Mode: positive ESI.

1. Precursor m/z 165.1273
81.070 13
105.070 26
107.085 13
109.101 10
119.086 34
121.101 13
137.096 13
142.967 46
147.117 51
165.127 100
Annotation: Mass differences fit H2O to 147.117, C2H4 to 137.096, C2H6O to 119.086. Low-mass fragments fit 147.117 C11H15+, 137.096 C9H13O+, 121.101 C9H13+, 119.086 C9H11+, 109.101 C8H13+, 107.085 C8H11+, 105.070 C8H9+, 81.070 C6H9+. No formula scored well. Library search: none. Eluted at 243 s.

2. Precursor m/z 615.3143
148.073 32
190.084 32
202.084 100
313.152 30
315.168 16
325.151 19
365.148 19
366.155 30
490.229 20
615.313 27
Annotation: [M+Na]+ of C33H44N4O6; best candidate, uncertain: Urobilinogen, CCC1=C(C)C(Cc2[nH]c(Cc3[nH]c(CC4NC(=O)C(C)=C4CC)c(C)c3CCC(=O)O)c(CCC(=O)O)c2C)NC1=O. Eluted at 230 s.
Peaks: 615.313 C33H44N4NaO6+ (precursor); 365.148 C19H22N2NaO4+; 315.168 C16H24N2NaO3+; 313.152 C16H22N2NaO3+; 202.084 C10H13NNaO2+; 190.084 C9H13NNaO2+; 148.073 C7H11NNaO+
Chance of each structure for C33H44N4O6 [M+Na]+: 64% Urobilinogen, CCC1=C(C)C(Cc2[nH]c(Cc3[nH]c(CC4NC(=O)C(C)=C4CC)c(C)c3CCC(=O)O)c(CCC(=O)O)c2C)NC1=O; 4% CCC1=C(C)C(Cc2[nH]c(Cc3[nH]c(CC4NC(=O)C(CC)=C4C)c(C)c3CCC(=O)O)c(CCC(=O)O)c2C)NC1=O; 32% something else

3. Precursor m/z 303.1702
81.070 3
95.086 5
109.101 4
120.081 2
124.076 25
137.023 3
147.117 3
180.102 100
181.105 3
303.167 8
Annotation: Best ion formula, uncertain: C17H23N2O3+. Eluted at 250 s.
Peaks: 303.167 C17H23N2O3+ (precursor); 180.102 C10H14NO2+; 124.076 C7H10NO+; 109.101 C8H13+; 95.086 C7H11+

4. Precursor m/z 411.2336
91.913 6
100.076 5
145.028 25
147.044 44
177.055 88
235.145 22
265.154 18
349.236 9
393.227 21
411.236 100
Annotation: Best ion formula, uncertain: C20H36NaO7+. A better scan would help confirm this. Eluted at 228 s.
Peaks: 411.236 C20H36NaO7+ (precursor); 349.236 C19H34NaO4+ (loss of CH2O3); 177.055 C10H9O3+; 147.044 C9H7O2+; 145.028 C9H5O2+

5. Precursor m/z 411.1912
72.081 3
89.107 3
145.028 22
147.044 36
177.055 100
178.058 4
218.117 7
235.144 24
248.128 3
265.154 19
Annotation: [M+H]+ of C23H26N2O5, probably COc1cc(C=CC(=O)NCCCCNC(=O)C=Cc2ccc(O)cc2)ccc1O. Eluted at 223 s.
Peaks: 265.154 C14H21N2O3+; 235.144 C13H19N2O2+; 218.117 C13H16NO2+; 177.055 C10H9O3+ feruloyl acylium; 147.044 C9H7O2+ coumaroyl acylium; 145.028 C9H5O2+
Chance of each structure for C23H26N2O5 [M+H]+: 73% COc1cc(C=CC(=O)NCCCCNC(=O)C=Cc2ccc(O)cc2)ccc1O; 4% Coumaroyl feruloylputrescine, COc1cc(C=CC(=O)N(CCCCN)C(=O)C=Cc2ccc(O)cc2)ccc1O; 23% something else

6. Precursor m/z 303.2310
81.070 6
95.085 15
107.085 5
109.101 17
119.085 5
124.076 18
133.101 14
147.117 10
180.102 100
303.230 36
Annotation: Ion formula C20H31O2+; adduct and structure open. A better scan would help confirm this. Some main peaks are unassigned, so the spectrum may be mixed. Eluted at 222 s.

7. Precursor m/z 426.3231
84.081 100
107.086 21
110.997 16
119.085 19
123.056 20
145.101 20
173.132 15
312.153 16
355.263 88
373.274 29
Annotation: Best ion formula, uncertain: C24H44NO5+. A better scan would help confirm this. Eluted at 258 s.
Peaks: 373.274 C24H37O3+ (loss of 2 H2O + NH3); 355.263 C24H35O2+ (loss of H9NO3); 173.132 C13H17+; 145.101 C11H13+; 119.085 C9H11+; 107.086 C8H11+

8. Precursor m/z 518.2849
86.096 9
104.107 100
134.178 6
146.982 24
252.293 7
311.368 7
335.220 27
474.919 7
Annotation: C23H46NNaO8P+; most likely C23H46NO8P as [M+Na]+. No structure assigned. Eluted at 225 s.
Peaks: 335.220 C18H32NaO4+; 146.982 C2H5NaO4P+; 104.107 C5H14NO+; 86.096 C5H12N+

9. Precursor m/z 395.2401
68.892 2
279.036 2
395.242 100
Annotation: Best ion formula, uncertain: C20H36NaO6+. A better scan would help confirm this. Eluted at 234 s.

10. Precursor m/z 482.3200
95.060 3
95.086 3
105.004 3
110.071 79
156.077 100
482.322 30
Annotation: Best ion formula, uncertain: C25H44N3O6+. A better scan would help confirm this. Eluted at 243 s.
Peaks: 482.322 C25H44N3O6+ (precursor); 156.077 C6H10N3O2+; 110.071 C5H8N3+

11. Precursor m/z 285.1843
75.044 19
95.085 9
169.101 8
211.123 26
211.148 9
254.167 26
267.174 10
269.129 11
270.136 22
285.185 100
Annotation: Probably not a sample metabolite as such: calcium adduct ion, CaC13H29N2O2+. Eluted at 229 s.

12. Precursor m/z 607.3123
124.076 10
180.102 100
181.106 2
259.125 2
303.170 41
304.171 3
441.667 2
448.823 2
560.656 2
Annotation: Best ion formula, uncertain: C33H43N4O7+. Eluted at 244 s.
Peaks: 303.170 C17H23N2O3+; 180.102 C10H14NO2+; 124.076 C7H10NO+

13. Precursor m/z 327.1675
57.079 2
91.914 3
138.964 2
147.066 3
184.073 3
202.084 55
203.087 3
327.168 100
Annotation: Best ion formula, uncertain: C17H24N2NaO3+. Eluted at 236 s.
Peaks: 327.168 C17H24N2NaO3+ (precursor); 202.084 C10H13NNaO2+; 184.073 C10H11NNaO+

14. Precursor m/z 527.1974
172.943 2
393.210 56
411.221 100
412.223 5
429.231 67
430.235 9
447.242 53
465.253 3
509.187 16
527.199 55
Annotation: Mass differences fit H2O to 509.187, SO3 to 447.242. No formula scored well. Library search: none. Eluted at 254 s.

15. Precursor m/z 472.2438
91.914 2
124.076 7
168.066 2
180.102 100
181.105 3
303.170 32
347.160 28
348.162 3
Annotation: Low-mass fragments fit 124.076 C7H10NO+. Formula candidates: C25H34N3O6+ 0.43. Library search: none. Eluted at 226 s.

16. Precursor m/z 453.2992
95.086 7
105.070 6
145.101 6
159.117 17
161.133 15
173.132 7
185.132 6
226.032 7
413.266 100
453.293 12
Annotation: Ion formula C29H41O4+; adduct and structure open. A better scan would help confirm this. Eluted at 253 s.

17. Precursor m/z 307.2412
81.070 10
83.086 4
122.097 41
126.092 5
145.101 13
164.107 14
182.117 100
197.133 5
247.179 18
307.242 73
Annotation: Ion formula C23H31+; adduct and structure open. May be an in-source fragment. Some main peaks are unassigned, so the spectrum may be mixed. Eluted at 244 s.

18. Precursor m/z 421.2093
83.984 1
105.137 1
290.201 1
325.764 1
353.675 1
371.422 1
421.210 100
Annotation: Best ion formula, uncertain: C23H30N2NaO4+. A better scan would help confirm this. Eluted at 223 s.

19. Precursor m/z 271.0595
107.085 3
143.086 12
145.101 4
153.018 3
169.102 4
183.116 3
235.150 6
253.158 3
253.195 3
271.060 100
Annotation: Ion formula C15H11O5+; adduct and structure open. A better scan would help confirm this. Eluted at 250 s.

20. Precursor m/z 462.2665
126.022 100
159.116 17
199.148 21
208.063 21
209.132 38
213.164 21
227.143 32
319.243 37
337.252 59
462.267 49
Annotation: Best ion formula, uncertain: C26H40NO4S+. Eluted at 248 s.
Peaks: 462.267 C26H40NO4S+ (precursor); 337.252 C24H33O+; 319.243 C24H31+; 227.143 C16H19O+; 213.164 C16H21+; 209.132 C16H17+; 208.063 C7H14NO4S+; 199.148 C15H19+; 159.116 C12H15+; 126.022 C2H8NO3S+

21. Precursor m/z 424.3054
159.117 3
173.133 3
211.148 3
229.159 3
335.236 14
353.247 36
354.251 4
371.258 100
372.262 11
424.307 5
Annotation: Likely 3-Dehydrocholic acid, CC(CCC(=O)O)C1CCC2C3C(O)CC4CC(=O)CCC4(C)C3CC(O)C12C or a close isomer (C24H38O5, [M+NH4]+). Class: Steroids and steroid derivatives. Eluted at 252 s.
Peaks: 424.307 C24H42NO5+ (precursor); 371.258 C24H35O3+ (loss of 2 H2O + NH3); 353.247 C24H33O2+ (loss of H9NO3); 335.236 C24H31O+ (loss of H11NO4)
Chance of each structure for C24H38O5 [M+NH4]+: 39% 3-Dehydrocholic acid, CC(CCC(=O)O)C1CCC2C3C(O)CC4CC(=O)CCC4(C)C3CC(O)C12C; 61% something else

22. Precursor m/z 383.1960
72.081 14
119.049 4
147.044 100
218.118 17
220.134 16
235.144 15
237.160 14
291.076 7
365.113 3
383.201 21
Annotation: C22H27N2O4+; most likely C22H26N2O4 as [M+H]+. No structure assigned. Eluted at 221 s.
Peaks: 237.160 C13H21N2O2+; 235.144 C13H19N2O2+; 220.134 C13H18NO2+; 218.118 C13H16NO2+; 147.044 C9H7O2+; 72.081 C4H10N+
Chance of each structure for C22H26N2O4 [M+H]+: 16% O=C(C=Cc1ccc(O)cc1)NCCCCNC(=O)CCc1ccc(O)cc1 (in silico); 84% something else

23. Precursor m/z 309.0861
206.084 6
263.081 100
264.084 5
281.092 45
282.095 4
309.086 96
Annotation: [M+H]+ of C17H12N2O4, probably Flazin, O=C(O)c1cc2c([nH]c3ccccc32)c(-c2ccc(CO)o2)n1. Eluted at 229 s.
Peaks: 309.086 C17H13N2O4+ (precursor); 281.092 C16H13N2O3+ (loss of CO); 263.081 C16H11N2O2+ (loss of CH2O2)
Chance of each structure for C17H12N2O4 [M+H]+: 75% Flazin, O=C(O)c1cc2c([nH]c3ccccc32)c(-c2ccc(CO)o2)n1; 25% something else

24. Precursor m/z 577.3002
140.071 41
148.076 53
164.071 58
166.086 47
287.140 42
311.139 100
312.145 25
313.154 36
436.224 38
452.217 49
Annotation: Best ion formula, uncertain: C32H41N4O6+. Eluted at 223 s.
Peaks: 452.217 C25H30N3O5+; 313.154 C18H21N2O3+; 311.139 C18H19N2O3+; 287.140 C16H19N2O3+; 166.086 C9H12NO2+; 164.071 C9H10NO2+; 148.076 C9H10NO+; 140.071 C7H10NO2+

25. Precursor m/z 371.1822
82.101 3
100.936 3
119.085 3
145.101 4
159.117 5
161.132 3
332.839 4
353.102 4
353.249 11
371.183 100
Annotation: Best ion formula, uncertain: C20H28NaO5+. Eluted at 230 s.

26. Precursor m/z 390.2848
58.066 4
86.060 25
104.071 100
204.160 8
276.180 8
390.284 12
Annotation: Best ion formula, uncertain: C20H40NO6+. This ion alone may not settle the call. Eluted at 230 s.
Peaks: 390.284 C20H40NO6+ (precursor); 276.180 C13H26NO5+; 204.160 C10H22NO3+

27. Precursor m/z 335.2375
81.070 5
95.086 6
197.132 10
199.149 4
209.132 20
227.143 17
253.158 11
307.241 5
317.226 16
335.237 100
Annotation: Best ion formula, uncertain: C24H31O+. Eluted at 243 s.
Peaks: 335.237 C24H31O+ (precursor); 317.226 C24H29+ (loss of H2O); 253.158 C18H21O+ (loss of C6H10); 227.143 C16H19O+; 209.132 C16H17+; 199.149 C15H19+; 197.132 C15H17+; 95.086 C7H11+; 81.070 C6H9+

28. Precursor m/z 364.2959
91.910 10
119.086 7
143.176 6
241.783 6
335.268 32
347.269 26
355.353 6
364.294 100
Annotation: Best ion formula, uncertain: C21H38N3O2+. Eluted at 235 s.

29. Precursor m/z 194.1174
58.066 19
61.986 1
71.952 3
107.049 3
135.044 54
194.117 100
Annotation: [M]+ of C11H16NO2; best candidate, uncertain: (4-carboxyphenyl)methyl-trimethylazanium, C[N+](C)(C)Cc1ccc(C(=O)O)cc1. Eluted at 226 s.
Peaks: 194.117 C11H16NO2+ (precursor); 135.044 C8H7O2+ (loss of C3H9N); 107.049 C7H7O+ (loss of C4H9NO); 58.066 C3H8N+
Chance of each structure for C11H16NO2 [M]+: 58% (4-carboxyphenyl)methyl-trimethylazanium, C[N+](C)(C)Cc1ccc(C(=O)O)cc1; 6% (3-carboxyphenyl)methyl-trimethylazanium, C[N+](C)(C)Cc1cccc(C(=O)O)c1; 36% something else

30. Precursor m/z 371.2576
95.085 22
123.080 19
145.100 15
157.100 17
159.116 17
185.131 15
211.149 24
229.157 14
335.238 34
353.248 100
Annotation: C24H35O3+; most likely C24H38O5 as [M+H-2H2O]+. No structure assigned. Class: Steroids and steroid derivatives. Eluted at 219 s.
Peaks: 353.248 C24H33O2+ (loss of H2O); 335.238 C24H31O+ (loss of 2 H2O); 157.100 C12H13+; 145.100 C11H13+; 123.080 C8H11O+; 95.085 C7H11+
Chance of each structure for C24H38O5 [M+H-2H2O]+: 12% CC(CCC(=O)O)C1CCC2C3C(=CC(O)C12C)C1(C)CCC(O)CC1CC3O; 10% CC(CCC(=O)O)C1CCC2C3C(=O)C(O)C4CC(O)CCC4(C)C3CCC12C; 3% CC(CCC(=O)O)C1CCC2C3C(O)C=C4CC(O)CCC4(C)C3C(O)CC12C; 75% something else

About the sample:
Source: Mus musculus
Instrument: Q Exactive
Preparation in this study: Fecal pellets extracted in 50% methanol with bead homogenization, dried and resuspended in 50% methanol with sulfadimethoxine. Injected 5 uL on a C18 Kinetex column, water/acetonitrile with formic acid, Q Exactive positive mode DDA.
Run details: treatment: vehicle (borate-buffered saline); latitude and longitude as deposited: 40.10 N, 107.25 W; material: feces; method: C18 reverse phase, positive mode, Q Exactive; strain: C57BL/6N; time: day 48; setting: chronic disruption of rhythms; social defeat: SD
Study: ONR Primary - Stool
Accession: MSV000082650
